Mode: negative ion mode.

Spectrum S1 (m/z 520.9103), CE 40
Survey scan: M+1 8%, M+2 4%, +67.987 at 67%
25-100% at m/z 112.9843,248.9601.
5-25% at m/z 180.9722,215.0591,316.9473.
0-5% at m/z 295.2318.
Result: Reads as inorganic or metal-containing ion. It comes off at 7.5 min.

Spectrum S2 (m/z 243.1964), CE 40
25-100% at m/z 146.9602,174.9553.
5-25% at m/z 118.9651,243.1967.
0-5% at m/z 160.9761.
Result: Reads as inorganic or metal-containing ion. The spectrum may be mixed. It comes off at 7.5 min.

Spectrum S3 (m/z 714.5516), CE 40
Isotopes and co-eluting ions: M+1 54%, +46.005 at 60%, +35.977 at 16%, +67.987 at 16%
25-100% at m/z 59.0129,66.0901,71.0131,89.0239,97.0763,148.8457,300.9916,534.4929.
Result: Ion formula C40H76NO9-; adduct and structure open. This scan alone may not settle the call. It comes off at 7.5 min.

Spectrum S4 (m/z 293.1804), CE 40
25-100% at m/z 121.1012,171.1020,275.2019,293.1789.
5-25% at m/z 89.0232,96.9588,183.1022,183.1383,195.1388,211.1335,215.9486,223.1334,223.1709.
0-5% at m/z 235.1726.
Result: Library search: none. Formula: undetermined. The spectrum may be mixed. It comes off at 7.5 min.

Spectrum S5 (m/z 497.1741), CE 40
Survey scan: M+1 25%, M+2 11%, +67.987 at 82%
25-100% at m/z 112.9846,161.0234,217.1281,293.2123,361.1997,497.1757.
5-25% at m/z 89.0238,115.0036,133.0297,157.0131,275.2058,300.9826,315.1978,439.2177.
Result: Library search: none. Formula: undetermined. It comes off at 7.5 min.

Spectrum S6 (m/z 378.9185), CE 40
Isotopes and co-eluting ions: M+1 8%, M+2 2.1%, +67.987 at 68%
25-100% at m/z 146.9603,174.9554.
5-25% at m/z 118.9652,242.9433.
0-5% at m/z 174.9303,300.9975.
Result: Reads as inorganic or metal-containing ion. It comes off at 7.5 min.

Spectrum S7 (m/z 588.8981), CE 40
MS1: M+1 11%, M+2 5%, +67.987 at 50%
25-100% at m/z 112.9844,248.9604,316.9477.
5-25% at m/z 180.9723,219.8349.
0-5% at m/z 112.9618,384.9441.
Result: Reads as inorganic or metal-containing ion. It comes off at 7.5 min.

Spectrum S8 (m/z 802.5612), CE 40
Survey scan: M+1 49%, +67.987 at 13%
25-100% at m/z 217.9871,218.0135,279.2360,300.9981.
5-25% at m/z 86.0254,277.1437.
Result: Ion formula C43H81NO10P-; adduct and structure open. It comes off at 7.5 min.

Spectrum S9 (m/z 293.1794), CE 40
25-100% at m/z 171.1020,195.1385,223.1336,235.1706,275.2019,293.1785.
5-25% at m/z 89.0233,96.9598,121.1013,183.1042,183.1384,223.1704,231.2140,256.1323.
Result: Tentative composition C14H29O4S-. This spectrum alone may not be enough to confirm it. The spectrum may be mixed. It comes off at 7.5 min.

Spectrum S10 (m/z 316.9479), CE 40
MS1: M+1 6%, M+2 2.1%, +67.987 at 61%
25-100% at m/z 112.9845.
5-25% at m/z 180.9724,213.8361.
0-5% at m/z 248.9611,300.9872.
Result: Likely salt cluster ion: C5HO6F6Na2-. It comes off at 7.5 min.

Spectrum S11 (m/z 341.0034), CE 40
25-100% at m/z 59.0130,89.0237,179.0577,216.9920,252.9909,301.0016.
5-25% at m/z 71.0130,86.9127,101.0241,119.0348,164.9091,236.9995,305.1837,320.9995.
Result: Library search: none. Formula: undetermined. The spectrum may be mixed. It comes off at 7.5 min.

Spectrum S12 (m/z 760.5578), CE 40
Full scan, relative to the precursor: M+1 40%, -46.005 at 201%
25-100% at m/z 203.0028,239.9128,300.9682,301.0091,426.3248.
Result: Tentative composition C41H78NO11-. This ion alone may not settle the call. It comes off at 7.5 min.

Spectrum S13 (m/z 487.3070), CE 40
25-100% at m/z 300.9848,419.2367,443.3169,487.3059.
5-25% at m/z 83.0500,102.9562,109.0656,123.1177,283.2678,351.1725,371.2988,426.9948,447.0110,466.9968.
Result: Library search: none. Formula: undetermined. The spectrum may be mixed. It comes off at 7.5 min.

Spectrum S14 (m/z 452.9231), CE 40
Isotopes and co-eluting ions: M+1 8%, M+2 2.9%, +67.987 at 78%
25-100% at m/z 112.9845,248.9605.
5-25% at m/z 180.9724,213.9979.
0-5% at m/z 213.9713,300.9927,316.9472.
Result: Reads as inorganic or metal-containing ion. It comes off at 7.6 min.

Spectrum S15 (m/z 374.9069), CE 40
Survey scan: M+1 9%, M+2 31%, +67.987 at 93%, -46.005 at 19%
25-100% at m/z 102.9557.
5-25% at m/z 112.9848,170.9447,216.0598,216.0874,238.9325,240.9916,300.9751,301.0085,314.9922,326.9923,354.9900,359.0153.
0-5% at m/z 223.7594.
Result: Likely salt cluster ion: C5H5O10ClNa5-. This scan alone may not settle the call. It comes off at 7.6 min.

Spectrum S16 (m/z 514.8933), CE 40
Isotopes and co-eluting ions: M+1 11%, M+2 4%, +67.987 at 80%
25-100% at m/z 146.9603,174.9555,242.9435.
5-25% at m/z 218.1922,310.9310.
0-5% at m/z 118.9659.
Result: Reads as inorganic or metal-containing ion. This scan alone may not settle the call. It comes off at 7.6 min.

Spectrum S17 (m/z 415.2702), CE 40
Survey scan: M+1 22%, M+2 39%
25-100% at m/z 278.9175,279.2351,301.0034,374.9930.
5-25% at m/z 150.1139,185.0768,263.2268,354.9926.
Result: Tentative composition C22H39O7-. Some main peaks are unassigned, so the spectrum may be mixed. It comes off at 7.6 min.

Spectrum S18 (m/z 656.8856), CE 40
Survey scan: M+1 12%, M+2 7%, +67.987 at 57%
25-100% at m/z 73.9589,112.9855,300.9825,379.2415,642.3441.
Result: Reads as inorganic or metal-containing ion. It comes off at 7.6 min.

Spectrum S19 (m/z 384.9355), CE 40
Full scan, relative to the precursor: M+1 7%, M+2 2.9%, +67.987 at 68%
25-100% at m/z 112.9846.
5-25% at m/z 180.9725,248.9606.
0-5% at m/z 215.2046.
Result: Likely salt cluster ion: C6O6F9Na2-. It comes off at 7.6 min.

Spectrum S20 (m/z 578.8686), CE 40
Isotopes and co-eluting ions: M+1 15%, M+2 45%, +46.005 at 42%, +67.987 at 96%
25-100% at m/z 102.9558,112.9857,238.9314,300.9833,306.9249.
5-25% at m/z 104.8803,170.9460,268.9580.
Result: Reads as inorganic or metal-containing ion. It comes off at 7.6 min.

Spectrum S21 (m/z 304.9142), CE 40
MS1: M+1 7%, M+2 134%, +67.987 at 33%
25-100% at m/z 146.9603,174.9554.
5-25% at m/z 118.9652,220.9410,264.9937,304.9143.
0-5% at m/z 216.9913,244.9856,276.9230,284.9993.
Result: Reads as inorganic or metal-containing ion. It comes off at 7.6 min.

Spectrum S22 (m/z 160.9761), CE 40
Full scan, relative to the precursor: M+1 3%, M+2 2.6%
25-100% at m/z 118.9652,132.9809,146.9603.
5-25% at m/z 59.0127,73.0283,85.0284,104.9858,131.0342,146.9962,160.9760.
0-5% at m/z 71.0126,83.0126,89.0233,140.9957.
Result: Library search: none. Formula: undetermined. Losses from the precursor: CO to 132.9809, C2H2O to 118.9652. It comes off at 7.6 min.

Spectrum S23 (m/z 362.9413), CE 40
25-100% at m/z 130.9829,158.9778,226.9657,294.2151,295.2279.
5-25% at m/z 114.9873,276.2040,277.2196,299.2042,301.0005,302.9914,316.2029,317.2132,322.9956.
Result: Reads as inorganic or metal-containing ion. This scan alone may not settle the call. The spectrum may be mixed. It comes off at 7.6 min.

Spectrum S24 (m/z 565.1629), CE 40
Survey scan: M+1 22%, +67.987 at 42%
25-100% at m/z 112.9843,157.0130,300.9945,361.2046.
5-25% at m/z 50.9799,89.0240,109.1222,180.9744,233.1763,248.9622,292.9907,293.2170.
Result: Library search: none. Formula: undetermined. It comes off at 7.6 min.

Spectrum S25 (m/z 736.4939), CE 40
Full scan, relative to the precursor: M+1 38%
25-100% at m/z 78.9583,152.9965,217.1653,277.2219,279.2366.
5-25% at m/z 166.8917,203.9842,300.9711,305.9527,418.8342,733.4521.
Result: Ion C41H71NO8P-, likely [M-H]- of C41H72NO8P; structure open. Some main peaks are unassigned, so the spectrum may be mixed. It comes off at 7.6 min.

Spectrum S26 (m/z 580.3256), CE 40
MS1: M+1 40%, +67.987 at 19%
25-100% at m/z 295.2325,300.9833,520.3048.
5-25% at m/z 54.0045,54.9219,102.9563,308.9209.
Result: Ion formula C27H51NO10P-; adduct and structure open. This scan alone may not settle the call. Some main peaks are unassigned, so the spectrum may be mixed. It comes off at 7.6 min.

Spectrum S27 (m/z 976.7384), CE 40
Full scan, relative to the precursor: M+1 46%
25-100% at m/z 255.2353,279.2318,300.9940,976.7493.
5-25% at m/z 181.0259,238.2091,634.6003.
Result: Tentative composition C57H103NO9P-. This scan alone may not settle the call. It comes off at 7.6 min.
Assigned peaks: m/z 181.0259 C5H10O5P-; m/z 279.2318 C18H31O2-
Candidates for C57H104NO9P [M-H]-, with the chance of each: 7% CCCCCC=CCC=CCCCCCCCC(=O)NCCOP(=O)(O)OCC(COC(=O)CCCCCCCC=CCC=CCCCCC)OC(=O)CCCCCCCCCCCCCCC; 3% CCCCCC=CCC=CCCCCCCCC(=O)NCCOP(=O)(O)OCC(COC(=O)CCCCCCCCCCCCCCC)OC(=O)CCCCCCCC=CCC=CCCCCC; 3% CCCCCC=CCC=CCCCCCCCC(=O)OCC(COP(=O)(O)OCCNC(=O)CCCCCCCCCCCCCCC)OC(=O)CCCCCCCC=CCC=CCCCCC; 87% none of these

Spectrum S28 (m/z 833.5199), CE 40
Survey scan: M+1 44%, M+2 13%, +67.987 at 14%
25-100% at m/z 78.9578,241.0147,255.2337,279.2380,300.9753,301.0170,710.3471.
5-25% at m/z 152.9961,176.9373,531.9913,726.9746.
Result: Ion formula C43H78O13P-; adduct and structure open. This scan alone may not settle the call. It comes off at 7.6 min.

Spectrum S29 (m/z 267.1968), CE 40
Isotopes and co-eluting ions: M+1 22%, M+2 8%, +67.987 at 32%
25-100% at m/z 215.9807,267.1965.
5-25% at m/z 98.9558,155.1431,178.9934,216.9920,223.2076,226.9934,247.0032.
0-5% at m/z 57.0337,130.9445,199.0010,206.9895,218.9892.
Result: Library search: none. Formula: undetermined. It comes off at 7.6 min.

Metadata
Organism or sample type: Triticum aestivum
Mass spectrometer: Thermo Q Exactive HF-X Orbitrap
Strain: Zhoumai 22
Material: grain
Extract: 80% methanol
Method: negative polarity, C18
Sample: cultivar: ZM22; chromatography: Reversed phase; Thermo Hypersil GOLD C18 (100 x 2.1mm, 1.9um)
Title: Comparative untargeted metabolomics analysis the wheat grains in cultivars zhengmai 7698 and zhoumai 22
